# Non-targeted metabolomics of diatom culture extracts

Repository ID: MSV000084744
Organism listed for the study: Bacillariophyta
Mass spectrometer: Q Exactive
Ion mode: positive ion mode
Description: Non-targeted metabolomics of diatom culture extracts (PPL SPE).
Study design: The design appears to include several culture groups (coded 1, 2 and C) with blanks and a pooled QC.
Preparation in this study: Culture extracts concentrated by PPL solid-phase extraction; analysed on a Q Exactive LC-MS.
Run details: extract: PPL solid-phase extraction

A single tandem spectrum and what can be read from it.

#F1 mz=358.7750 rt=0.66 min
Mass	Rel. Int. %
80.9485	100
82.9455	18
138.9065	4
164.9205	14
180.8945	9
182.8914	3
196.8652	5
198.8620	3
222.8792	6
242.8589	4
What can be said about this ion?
Reads as inorganic or metal-containing ion.
